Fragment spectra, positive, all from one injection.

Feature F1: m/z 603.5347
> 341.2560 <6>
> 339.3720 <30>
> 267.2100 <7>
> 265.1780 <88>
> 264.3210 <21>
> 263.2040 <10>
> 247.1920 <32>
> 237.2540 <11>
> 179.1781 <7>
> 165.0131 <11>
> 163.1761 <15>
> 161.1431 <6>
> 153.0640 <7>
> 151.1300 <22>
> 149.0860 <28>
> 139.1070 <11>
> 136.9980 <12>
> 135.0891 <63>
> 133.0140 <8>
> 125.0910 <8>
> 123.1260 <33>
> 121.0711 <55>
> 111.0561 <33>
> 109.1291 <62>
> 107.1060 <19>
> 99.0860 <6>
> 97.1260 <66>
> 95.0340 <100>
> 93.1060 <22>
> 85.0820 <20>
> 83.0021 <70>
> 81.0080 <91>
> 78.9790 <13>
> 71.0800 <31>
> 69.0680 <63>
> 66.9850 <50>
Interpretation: Ion formula probably C39H71O4+. Retention time: 31.0 min.

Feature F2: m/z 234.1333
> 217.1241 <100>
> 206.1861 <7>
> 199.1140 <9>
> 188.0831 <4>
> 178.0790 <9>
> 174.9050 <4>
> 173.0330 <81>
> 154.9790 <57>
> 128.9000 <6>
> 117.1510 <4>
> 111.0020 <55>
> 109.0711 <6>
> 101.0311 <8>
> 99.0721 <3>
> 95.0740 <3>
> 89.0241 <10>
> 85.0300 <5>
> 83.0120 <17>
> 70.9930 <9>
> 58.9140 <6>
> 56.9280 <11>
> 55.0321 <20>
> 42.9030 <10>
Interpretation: Ion formula probably C10H20NO5+. This scan alone may not settle the call. Some main peaks are unassigned, so the spectrum may be mixed. Retention time: 30.9 min.

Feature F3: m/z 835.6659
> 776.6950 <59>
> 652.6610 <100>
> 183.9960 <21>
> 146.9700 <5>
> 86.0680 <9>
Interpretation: Likely formula C47H93N2O6P ([M+Na]+, ion C47H93N2NaO6P+). Likely class: Sphingolipids. This scan alone may not settle the call. Confidence 0.89. Retention time: 31.0 min.

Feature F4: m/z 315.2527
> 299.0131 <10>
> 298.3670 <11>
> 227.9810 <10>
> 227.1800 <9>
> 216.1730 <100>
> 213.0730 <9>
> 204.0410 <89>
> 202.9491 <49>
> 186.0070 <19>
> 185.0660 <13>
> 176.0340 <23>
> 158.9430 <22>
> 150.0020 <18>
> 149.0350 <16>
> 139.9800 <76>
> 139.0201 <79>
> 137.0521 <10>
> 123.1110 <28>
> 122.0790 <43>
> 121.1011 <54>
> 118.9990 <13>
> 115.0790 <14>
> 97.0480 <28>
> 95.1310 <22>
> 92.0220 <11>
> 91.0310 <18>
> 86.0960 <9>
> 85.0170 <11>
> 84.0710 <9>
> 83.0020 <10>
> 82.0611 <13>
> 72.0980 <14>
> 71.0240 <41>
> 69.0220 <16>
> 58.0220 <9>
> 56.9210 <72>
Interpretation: Unknown. Retention time: 30.9 min.

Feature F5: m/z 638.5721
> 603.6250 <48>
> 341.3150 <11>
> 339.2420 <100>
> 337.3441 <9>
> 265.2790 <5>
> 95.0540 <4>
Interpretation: Ion formula probably C39H76NO5+. This scan alone may not settle the call. Retention time: 31.0 min.

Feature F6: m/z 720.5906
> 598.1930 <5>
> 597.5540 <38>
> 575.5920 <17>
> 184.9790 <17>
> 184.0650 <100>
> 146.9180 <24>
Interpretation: A weak lead: PA O-37:1, C40H79O7P, [M+NH4]+. Confidence 0.57. Retention time: 31.0 min.

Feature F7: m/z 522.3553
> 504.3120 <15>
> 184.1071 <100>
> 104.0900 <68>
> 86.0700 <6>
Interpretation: Ion formula C26H53NO7P+; adduct and structure open. This scan alone may not settle the call. Some main peaks are unassigned, so the spectrum may be mixed. Retention time: 30.9 min.

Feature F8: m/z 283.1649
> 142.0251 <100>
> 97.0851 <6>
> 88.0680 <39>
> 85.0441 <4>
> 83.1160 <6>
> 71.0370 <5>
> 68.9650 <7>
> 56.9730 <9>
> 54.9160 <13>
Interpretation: Ion formula probably C14H23N2O4+. This scan alone may not settle the call. Confidence 0.70. Retention time: 31.0 min.
Annotated peaks: m/z 142.0251 C6H6O4+•
Structure candidates for C7H11NO2 [2M+H]+, most likely first: 1-morpholin-4-ylprop-2-en-1-one, C=CC(=O)N1CCOCC1 (0.24); other (0.76)

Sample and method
Organism or sample type: Homo sapiens
Instrument: Orbitrap Eclipse
Study design: Lipidomics of NIST SRM 1950 reference plasma was used to test a capillary LC/nanoelectrospray method on an Orbitrap Tribrid instrument. MS/MS acquisition in the Orbitrap analyzer was compared with acquisition in the quadrupole linear ion trap (QLT), each in triplicate.
Preparation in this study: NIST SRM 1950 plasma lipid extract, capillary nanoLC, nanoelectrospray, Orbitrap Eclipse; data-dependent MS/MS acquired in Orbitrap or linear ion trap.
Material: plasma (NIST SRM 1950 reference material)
Method: MS/MS in quadrupole linear ion trap
Project: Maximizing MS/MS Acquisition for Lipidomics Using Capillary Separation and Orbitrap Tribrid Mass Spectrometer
